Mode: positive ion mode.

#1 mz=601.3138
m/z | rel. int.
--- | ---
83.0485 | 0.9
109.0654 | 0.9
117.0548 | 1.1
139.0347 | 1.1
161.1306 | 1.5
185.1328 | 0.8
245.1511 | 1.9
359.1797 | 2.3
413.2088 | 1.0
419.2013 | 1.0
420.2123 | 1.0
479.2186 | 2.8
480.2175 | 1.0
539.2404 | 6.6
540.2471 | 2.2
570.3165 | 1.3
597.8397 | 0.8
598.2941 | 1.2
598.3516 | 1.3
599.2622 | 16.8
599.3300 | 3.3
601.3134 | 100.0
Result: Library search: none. No formula scored well. Fragments with one fitting formula: 117.0548 C5H9O3+, 109.0654 C7H9O+. tR 354 s.

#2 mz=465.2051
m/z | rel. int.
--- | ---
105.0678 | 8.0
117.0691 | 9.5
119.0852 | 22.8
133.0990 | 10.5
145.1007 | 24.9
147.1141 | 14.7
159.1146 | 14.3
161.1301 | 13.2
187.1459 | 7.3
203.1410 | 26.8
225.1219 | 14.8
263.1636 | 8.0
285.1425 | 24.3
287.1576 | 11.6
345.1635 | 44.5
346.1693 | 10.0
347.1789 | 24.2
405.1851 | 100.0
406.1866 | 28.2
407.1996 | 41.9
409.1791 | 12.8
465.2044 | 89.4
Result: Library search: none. No formula scored well. Mass differences fit C2H4O2 to 405.1851, C6H12O6 to 285.1425. Fragments with one fitting formula: 145.1007 C11H13+, 119.0852 C9H11+. tR 356 s.

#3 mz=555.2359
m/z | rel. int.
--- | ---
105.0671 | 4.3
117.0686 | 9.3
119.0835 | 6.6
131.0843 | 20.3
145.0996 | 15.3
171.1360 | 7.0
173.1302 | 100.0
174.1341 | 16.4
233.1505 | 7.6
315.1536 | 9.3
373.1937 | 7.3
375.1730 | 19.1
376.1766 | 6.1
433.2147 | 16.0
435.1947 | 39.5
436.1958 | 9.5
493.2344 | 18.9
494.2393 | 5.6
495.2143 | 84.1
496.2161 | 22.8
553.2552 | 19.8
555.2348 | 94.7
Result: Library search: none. No formula scored well. Mass differences fit C2H4O2 to 495.2143, C6H12O6 to 375.1730. tR 376 s.

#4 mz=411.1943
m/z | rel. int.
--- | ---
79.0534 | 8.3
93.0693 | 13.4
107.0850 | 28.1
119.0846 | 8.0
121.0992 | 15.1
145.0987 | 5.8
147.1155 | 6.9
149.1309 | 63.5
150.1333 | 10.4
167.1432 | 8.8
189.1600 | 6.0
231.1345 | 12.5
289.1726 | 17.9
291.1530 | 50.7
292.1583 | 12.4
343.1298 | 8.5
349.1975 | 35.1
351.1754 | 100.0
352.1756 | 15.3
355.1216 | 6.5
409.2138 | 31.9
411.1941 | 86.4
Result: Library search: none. No formula scored well. tR 378 s.

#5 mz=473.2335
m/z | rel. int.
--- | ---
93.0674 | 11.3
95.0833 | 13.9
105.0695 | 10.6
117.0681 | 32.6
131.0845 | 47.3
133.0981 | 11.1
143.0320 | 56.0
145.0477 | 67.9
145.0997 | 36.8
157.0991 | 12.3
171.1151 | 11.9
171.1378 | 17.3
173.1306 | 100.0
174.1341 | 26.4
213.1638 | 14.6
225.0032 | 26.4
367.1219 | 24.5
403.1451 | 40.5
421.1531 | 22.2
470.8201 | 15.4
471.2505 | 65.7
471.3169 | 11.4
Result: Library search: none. No formula scored well. Fragments with one fitting formula: 105.0695 C8H9+. tR 379 s.

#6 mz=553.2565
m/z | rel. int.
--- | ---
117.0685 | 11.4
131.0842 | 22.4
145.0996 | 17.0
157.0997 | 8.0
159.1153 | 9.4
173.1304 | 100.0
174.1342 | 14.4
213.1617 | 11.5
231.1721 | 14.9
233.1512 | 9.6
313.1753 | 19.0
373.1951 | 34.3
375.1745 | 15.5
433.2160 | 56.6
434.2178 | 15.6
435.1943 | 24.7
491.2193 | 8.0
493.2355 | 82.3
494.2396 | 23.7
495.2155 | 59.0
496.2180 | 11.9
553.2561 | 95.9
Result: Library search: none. No formula scored well. Mass differences fit C2H4O2 to 493.2355, C6H12O6 to 373.1951. tR 380 s.

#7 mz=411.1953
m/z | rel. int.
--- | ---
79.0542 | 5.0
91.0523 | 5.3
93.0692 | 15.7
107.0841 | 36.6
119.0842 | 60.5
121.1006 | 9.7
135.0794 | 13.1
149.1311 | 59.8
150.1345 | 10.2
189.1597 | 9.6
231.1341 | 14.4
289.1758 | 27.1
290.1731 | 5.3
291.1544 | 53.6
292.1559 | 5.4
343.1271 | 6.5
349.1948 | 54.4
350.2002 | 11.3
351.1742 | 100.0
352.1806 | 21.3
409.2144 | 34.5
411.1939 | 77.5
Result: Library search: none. No formula scored well. Mass differences fit C2H4O2 to 351.1742. tR 380 s.

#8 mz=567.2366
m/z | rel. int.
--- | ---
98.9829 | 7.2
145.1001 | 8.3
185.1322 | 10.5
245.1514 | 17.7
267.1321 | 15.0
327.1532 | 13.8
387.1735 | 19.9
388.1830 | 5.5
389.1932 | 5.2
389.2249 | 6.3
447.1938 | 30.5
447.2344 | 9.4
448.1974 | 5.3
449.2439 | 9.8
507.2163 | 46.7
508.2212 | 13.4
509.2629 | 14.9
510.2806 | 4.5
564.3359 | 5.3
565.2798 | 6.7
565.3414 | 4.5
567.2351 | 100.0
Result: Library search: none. No formula scored well. Mass differences fit C2H4O2 to 507.2163, C6H12O6 to 387.1735. tR 382 s.

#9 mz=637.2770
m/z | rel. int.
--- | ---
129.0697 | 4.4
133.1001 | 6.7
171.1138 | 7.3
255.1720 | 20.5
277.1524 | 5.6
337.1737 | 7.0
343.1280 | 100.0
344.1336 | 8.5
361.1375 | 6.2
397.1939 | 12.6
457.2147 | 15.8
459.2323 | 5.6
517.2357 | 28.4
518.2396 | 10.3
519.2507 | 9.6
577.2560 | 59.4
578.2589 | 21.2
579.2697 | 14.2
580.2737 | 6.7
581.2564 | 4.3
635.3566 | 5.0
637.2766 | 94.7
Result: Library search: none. No formula scored well. Mass differences fit C2H4O2 to 577.2560, C6H12O6 to 457.2147. tR 384 s.

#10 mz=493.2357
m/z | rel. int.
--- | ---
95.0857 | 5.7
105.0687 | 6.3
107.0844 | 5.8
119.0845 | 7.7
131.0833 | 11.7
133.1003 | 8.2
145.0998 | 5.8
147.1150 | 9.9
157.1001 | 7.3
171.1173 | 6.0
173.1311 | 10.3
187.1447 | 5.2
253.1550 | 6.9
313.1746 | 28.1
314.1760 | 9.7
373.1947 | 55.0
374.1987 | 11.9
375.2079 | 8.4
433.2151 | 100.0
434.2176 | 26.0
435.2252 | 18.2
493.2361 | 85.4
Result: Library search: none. No formula scored well. Mass differences fit C2H4O2 to 433.2151, C6H12O6 to 313.1746. Fragments with one fitting formula: 171.1173 C13H15+, 95.0857 C7H11+. tR 384 s.

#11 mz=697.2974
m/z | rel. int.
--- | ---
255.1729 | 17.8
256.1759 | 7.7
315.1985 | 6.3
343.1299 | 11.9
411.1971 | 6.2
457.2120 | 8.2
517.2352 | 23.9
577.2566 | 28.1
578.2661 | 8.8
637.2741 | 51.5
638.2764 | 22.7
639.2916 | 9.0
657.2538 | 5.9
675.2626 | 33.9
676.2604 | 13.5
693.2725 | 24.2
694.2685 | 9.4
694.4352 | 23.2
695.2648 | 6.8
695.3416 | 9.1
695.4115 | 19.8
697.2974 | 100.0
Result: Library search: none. No formula scored well. Mass differences fit C2H4O2 to 637.2741, C6H12O6 to 517.2352. tR 387 s.

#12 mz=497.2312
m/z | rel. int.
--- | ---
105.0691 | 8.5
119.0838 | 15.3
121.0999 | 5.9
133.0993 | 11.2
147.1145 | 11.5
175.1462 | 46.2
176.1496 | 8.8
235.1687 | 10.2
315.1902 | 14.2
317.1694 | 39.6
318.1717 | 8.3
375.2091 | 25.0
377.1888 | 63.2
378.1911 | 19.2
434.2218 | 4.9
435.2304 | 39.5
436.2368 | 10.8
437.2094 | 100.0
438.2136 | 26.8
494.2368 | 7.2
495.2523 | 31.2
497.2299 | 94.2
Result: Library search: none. No formula scored well. Mass differences fit C2H4O2 to 437.2094, C6H12O6 to 317.1694. tR 390 s.

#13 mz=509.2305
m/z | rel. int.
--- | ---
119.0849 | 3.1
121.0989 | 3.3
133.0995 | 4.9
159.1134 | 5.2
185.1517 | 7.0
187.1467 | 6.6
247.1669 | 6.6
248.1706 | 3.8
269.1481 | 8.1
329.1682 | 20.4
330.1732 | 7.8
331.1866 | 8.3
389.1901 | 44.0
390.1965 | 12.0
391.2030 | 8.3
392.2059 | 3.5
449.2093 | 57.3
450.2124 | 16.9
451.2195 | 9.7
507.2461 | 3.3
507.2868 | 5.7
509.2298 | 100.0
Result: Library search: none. No formula scored well. Mass differences fit C2H4O2 to 449.2093, C6H12O6 to 329.1682. tR 390 s.

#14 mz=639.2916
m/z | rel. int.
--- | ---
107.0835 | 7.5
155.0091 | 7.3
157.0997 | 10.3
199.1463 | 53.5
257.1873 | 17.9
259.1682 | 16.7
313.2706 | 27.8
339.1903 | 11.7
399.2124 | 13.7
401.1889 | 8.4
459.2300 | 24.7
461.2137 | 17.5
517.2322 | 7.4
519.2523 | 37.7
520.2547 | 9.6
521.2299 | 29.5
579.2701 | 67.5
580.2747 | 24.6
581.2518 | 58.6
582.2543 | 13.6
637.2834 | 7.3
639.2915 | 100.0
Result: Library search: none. No formula scored well. Mass differences fit C2H4O2 to 579.2701, C6H12O6 to 459.2300. tR 393 s.

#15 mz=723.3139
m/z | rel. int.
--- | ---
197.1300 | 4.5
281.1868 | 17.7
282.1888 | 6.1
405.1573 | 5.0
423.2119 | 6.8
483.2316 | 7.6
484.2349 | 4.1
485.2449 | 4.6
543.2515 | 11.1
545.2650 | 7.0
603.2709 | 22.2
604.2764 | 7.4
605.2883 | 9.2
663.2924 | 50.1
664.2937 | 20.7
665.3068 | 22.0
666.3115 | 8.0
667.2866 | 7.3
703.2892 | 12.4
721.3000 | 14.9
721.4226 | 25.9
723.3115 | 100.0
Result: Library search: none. No formula scored well. Mass differences fit C2H4O2 to 663.2924, C6H12O6 to 543.2515. tR 394 s.

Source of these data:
Species: Homo sapiens
Mass spectrometer: maXis
Preparation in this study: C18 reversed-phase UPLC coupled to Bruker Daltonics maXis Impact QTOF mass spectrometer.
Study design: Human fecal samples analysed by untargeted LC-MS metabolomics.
Sample metadata: method: C18 reversed-phase UPLC, Bruker maXis Impact QTOF; material: feces
Dataset: ONR - Human- QTOF
Repository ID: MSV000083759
